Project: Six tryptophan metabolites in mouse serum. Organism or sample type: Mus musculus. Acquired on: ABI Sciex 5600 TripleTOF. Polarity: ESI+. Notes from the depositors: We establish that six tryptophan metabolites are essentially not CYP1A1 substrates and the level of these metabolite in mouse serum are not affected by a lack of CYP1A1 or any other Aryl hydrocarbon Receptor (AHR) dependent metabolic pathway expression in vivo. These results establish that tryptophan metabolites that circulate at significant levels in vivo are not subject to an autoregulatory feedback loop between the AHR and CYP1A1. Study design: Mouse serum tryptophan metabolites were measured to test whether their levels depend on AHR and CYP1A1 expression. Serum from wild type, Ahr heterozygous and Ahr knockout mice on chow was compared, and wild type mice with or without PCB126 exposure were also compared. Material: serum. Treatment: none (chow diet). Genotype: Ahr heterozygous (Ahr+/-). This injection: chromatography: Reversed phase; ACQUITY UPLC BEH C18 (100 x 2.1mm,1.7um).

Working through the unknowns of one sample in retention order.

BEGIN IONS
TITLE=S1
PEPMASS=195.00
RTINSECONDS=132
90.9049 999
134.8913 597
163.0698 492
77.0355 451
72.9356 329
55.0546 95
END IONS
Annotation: Reads as inorganic or metal-containing ion. This scan alone may not settle the call.

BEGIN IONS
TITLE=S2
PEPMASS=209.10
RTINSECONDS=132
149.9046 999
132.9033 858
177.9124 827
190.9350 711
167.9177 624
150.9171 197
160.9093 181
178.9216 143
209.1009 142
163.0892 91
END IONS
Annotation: Reads as inorganic or metal-containing ion.

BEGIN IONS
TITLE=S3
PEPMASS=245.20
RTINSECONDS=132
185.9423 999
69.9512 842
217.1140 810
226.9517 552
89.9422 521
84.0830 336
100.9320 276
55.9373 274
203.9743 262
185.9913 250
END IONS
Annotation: Reads as inorganic or metal-containing ion. This scan alone may not settle the call.

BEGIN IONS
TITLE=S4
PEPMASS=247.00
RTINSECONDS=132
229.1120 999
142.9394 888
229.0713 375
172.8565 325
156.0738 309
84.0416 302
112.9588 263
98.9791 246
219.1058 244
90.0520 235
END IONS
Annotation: Reads as inorganic or metal-containing ion. This scan alone may not settle the call.

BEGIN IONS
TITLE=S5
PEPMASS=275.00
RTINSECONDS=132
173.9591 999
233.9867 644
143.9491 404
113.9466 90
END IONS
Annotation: Reads as inorganic or metal-containing ion. This scan alone may not settle the call.

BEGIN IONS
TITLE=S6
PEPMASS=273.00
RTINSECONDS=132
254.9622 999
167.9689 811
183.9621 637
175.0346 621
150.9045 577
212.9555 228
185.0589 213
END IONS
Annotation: Reads as inorganic or metal-containing ion. This scan alone may not settle the call.

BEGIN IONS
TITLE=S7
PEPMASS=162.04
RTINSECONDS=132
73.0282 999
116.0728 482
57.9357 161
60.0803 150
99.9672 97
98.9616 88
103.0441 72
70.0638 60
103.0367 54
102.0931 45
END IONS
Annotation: By mass alone: 73.0282 C3H5O2+.

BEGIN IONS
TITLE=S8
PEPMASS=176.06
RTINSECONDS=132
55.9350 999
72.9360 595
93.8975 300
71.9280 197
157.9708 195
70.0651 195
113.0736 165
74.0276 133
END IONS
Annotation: Reads as inorganic or metal-containing ion.

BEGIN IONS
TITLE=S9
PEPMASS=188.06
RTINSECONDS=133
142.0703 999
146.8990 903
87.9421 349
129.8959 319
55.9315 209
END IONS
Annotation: Reads as inorganic or metal-containing ion. This scan alone may not settle the call.

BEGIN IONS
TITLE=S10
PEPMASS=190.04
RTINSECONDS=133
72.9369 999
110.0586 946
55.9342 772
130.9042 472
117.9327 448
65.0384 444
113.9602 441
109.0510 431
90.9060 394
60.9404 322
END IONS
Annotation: Reads as inorganic or metal-containing ion. This scan alone may not settle the call.

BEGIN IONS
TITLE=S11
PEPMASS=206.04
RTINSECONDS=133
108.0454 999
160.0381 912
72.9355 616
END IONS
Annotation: Reads as inorganic or metal-containing ion. This scan alone may not settle the call.

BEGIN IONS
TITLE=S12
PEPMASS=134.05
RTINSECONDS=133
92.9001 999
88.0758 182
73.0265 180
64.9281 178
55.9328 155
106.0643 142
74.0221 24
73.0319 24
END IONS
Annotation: Reads as inorganic or metal-containing ion. This scan alone may not settle the call.

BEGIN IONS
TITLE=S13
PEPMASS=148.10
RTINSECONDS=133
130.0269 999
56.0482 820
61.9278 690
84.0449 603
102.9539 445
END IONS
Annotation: Reads as inorganic or metal-containing ion. This scan alone may not settle the call.

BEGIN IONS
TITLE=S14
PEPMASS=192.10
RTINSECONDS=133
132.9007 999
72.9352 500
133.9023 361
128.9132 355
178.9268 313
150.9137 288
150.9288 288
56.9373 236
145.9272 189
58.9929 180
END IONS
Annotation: Reads as inorganic or metal-containing ion.

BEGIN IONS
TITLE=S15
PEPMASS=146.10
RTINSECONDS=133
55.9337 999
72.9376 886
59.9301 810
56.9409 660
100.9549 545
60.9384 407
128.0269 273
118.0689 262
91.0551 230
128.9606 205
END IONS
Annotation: Reads as inorganic or metal-containing ion.

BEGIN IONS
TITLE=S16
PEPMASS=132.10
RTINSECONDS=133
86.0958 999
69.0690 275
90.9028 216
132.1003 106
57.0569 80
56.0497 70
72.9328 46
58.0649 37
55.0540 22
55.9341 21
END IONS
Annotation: By mass alone: 56.0497 C3H6N+.

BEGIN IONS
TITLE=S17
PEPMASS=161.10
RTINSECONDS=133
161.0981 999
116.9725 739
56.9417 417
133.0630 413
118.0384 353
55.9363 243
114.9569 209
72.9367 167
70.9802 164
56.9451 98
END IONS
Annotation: Reads as inorganic or metal-containing ion. This scan alone may not settle the call.

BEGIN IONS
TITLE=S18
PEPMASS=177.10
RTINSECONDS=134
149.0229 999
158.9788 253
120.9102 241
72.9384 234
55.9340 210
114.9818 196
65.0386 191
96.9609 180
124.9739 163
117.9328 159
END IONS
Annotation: By mass alone: 65.0386 C5H5+.

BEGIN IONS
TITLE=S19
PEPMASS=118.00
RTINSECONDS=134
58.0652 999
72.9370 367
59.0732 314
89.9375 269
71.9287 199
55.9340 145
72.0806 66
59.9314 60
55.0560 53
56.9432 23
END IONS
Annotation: Reads as inorganic or metal-containing ion.

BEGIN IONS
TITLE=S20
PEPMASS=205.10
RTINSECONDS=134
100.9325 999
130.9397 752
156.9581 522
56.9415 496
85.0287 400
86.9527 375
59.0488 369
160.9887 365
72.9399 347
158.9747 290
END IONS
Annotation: Reads as inorganic or metal-containing ion. This scan alone may not settle the call.

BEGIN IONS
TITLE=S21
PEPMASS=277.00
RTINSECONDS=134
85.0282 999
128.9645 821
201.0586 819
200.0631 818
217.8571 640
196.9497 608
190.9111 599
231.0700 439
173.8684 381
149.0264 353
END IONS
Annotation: Reads as inorganic or metal-containing ion. This scan alone may not settle the call.

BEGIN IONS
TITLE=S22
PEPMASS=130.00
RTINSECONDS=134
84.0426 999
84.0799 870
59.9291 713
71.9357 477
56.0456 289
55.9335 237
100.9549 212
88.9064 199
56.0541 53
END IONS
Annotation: Reads as inorganic or metal-containing ion. This scan alone may not settle the call.

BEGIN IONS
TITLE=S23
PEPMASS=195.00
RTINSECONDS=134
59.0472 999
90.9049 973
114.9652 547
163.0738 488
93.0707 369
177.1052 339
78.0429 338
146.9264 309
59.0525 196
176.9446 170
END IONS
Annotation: Reads as inorganic or metal-containing ion. This scan alone may not settle the call.

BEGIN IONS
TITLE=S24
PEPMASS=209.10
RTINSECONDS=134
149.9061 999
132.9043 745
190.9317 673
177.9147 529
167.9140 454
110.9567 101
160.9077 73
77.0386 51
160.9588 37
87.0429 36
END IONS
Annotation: Reads as inorganic or metal-containing ion.

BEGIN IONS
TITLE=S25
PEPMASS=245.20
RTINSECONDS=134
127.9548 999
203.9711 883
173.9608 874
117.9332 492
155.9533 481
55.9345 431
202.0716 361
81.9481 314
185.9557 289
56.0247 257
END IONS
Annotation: Reads as inorganic or metal-containing ion.

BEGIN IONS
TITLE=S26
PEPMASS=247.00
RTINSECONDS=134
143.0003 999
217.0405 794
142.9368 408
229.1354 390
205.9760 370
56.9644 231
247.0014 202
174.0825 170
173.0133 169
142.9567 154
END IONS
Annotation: Reads as inorganic or metal-containing ion. This scan alone may not settle the call.

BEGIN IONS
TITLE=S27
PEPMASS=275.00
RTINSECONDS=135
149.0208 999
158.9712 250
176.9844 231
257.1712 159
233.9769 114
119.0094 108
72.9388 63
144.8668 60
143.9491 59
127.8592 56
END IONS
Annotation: Reads as inorganic or metal-containing ion. This scan alone may not settle the call.

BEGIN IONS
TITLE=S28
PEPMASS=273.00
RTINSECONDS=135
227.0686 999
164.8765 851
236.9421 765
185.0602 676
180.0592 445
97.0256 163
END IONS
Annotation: Reads as inorganic or metal-containing ion. This scan alone may not settle the call.

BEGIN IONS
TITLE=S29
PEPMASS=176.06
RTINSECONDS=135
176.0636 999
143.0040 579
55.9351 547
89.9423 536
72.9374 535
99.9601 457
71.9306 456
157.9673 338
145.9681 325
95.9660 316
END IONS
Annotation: Reads as inorganic or metal-containing ion. This scan alone may not settle the call. The spectrum may be mixed.

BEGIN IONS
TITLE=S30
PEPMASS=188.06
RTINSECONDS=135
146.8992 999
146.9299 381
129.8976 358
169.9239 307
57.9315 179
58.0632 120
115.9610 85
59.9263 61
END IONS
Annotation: Reads as inorganic or metal-containing ion. This scan alone may not settle the call.
